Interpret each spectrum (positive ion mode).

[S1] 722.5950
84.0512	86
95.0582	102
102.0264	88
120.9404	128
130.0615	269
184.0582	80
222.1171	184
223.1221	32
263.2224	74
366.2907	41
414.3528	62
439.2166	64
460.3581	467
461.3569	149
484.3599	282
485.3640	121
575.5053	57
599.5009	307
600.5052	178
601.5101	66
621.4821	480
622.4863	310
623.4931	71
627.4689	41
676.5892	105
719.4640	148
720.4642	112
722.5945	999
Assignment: Precursor loses CH2O2 to 676.5892. tR 346 s.

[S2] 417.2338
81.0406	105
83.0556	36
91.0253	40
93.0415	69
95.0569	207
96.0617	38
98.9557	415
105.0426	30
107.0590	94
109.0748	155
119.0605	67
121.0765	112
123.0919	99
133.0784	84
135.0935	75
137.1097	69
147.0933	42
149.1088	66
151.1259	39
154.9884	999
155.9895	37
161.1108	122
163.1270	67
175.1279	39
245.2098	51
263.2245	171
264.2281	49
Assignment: Small ions: 123.0919 C7H11N2+, 121.0765 C7H9N2+, 119.0605 C7H7N2+. tR 304 s.

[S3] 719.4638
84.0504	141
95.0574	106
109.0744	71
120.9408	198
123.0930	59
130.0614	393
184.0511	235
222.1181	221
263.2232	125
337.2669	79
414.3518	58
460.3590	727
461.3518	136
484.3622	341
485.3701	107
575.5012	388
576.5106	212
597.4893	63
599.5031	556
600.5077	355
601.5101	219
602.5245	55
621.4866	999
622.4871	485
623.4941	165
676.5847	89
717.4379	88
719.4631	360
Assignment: Probably PA 36:4, C39H69O8P, as [M+Na]+. tR 347 s.

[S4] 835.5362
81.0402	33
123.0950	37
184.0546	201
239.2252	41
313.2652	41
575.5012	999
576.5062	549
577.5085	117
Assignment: Tentative composition C48H76NaO10+. This spectrum alone may not be enough to confirm it. tR 344 s.
Chance of each structure for C24H38O5 [2M+Na]+: 3-Dehydrocholic acid, CC(CCC(=O)O)C1CCC2C3C(O)CC4CC(=O)CCC4(C)C3CC(O)C12C (12%); none of these (88%)

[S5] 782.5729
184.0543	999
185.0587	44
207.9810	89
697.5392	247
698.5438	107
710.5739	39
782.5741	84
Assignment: Tentative composition C44H81NO8P+. Another ion of the same compound would help confirm this. Some main peaks are unassigned, so the spectrum may be mixed. tR 319 s.

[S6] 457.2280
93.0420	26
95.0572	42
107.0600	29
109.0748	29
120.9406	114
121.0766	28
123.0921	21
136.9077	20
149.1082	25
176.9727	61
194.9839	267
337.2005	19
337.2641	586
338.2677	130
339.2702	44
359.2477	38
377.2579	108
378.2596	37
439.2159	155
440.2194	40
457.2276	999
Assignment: Precursor loses H2O to 439.2159. Small ions: 107.0600 C6H7N2+. tR 303 s.

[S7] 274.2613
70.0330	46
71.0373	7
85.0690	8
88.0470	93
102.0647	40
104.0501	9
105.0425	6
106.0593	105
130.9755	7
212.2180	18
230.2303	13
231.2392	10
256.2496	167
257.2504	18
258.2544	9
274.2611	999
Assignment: Precursor loses H2O to 256.2496. tR 254 s.

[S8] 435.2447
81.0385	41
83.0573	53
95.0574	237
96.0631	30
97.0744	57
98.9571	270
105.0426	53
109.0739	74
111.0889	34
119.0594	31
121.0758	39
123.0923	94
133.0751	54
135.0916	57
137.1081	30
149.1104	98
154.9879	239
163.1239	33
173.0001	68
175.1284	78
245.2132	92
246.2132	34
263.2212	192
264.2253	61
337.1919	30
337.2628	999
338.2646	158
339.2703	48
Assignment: Small ions: 135.0916 C8H11N2+, 133.0751 C8H9N2+, 123.0923 C7H11N2+. tR 299 s.

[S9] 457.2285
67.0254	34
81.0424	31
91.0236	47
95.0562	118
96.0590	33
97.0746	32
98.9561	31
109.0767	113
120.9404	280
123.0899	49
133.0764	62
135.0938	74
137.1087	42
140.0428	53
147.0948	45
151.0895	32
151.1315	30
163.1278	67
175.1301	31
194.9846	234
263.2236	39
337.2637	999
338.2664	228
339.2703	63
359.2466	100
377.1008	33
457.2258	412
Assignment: Small ions: 133.0764 C8H9N2+, 109.0767 C6H9N2+. tR 300 s.

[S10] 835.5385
95.0571	61
109.0738	35
184.0551	128
239.2199	45
263.2254	40
575.5010	999	C37H67O4+
576.5066	400
577.5113	109
Assignment: Tentative composition C43H80O13P+. A better scan would help confirm this. tR 328 s.

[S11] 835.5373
123.0915	30
184.0539	126
239.2215	62
263.2240	48
575.5029	999	C37H67O4+
576.5048	437
577.5095	64
Assignment: Tentative composition C43H80O13P+. A better scan would help confirm this. tR 330 s.

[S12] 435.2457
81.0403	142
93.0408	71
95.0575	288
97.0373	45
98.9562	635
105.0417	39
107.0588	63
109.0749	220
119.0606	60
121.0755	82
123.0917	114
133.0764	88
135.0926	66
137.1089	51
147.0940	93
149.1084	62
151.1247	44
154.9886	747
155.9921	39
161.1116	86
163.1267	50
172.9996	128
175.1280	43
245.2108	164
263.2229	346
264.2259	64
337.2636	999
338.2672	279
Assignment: Small ions: 133.0764 C8H9N2+, 123.0917 C7H11N2+, 121.0755 C7H9N2+, 119.0606 C7H7N2+. tR 306 s.

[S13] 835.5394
95.0567	47
184.0544	109
239.2212	69
263.2194	33
575.5021	999	C37H67O4+
576.5061	523
577.5076	105
Assignment: Tentative composition C43H80O13P+. A better scan would help confirm this. tR 326 s.

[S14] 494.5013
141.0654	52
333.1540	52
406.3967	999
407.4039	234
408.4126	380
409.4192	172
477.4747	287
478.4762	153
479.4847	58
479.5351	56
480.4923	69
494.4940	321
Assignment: Precursor loses NH3 to 477.4747. Small ions: 141.0654 C6H9N2O2+. tR 260 s.

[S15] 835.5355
95.0570	40
109.0752	44
123.0960	33
184.0550	107
239.2225	88
263.2233	34
575.5002	999	C37H67O4+
576.5032	412
577.5132	111
Assignment: A weak lead: PI 34:2, C43H79O13P, [M+H]+. A better scan would help confirm this. tR 331 s.

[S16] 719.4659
81.0403	89
95.0589	71
109.0743	91
120.9411	85
121.0753	91
130.0618	306
184.0552	166
222.1173	279
263.2217	113	C14H31O4+
337.2605	84
414.3528	69
439.2154	100
442.3527	72
460.3612	638
461.3640	112
484.3610	350
575.5040	569
576.5046	179
599.4982	527	C37H68NaO4+ (C2HO4P lost)
600.5054	297
601.5115	188
621.4827	999	C39H66NaO4+ (H3PO4 lost)
622.4897	452	C39H67NaO4+•
623.4988	117	C39H68NaO4+ (HO4P lost)
676.5888	129
677.5938	79
717.4440	154
719.4582	423	precursor
Assignment: Probably PA 36:4, C39H69O8P, as [M+Na]+. tR 346 s.

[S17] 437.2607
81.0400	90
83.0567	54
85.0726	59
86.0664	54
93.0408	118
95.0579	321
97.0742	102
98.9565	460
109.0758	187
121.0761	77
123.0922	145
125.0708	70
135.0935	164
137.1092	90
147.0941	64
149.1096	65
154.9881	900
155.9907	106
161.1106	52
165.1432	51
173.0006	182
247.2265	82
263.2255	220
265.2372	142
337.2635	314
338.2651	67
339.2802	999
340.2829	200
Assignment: Small ions: 123.0922 C7H11N2+, 121.0761 C7H9N2+, 109.0758 C6H9N2+. tR 324 s.

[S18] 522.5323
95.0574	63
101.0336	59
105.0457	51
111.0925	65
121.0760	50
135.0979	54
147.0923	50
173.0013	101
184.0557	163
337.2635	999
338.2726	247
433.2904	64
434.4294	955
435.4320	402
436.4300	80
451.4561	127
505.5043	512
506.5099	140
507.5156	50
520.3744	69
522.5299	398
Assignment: Precursor loses NH3 to 505.5043. Small ions: 111.0925 C6H11N2+. tR 281 s.

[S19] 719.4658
84.0502	67
102.0258	110
109.0745	74
120.9410	259
130.0614	307
184.0526	98
222.1142	181
263.2239	123
414.3532	91
438.3522	70
460.3591	737
461.3581	165	C27H50NaO4+
466.3499	74
484.3614	397
485.3654	118
575.5033	437
576.5029	200
577.5057	85
599.5037	753	C37H68NaO4+ (C2HO4P lost)
600.5074	379
601.5143	157
621.4861	999	C39H66NaO4+ (H3PO4 lost)
622.4918	525	C39H67NaO4+•
623.5042	97	C39H68NaO4+ (HO4P lost)
676.5853	124
677.5946	112
717.4547	134
719.4639	332	precursor
Assignment: Probably PA 36:4, C39H69O8P, as [M+Na]+. tR 345 s.

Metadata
Source given for the study: Several mushrooms species
Instrument: impact HD
Setting: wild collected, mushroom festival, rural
Extract: methanol
Material: mushroom fruiting body tissue
Project: Mount Pisgah Mushrooms 2019 Samples
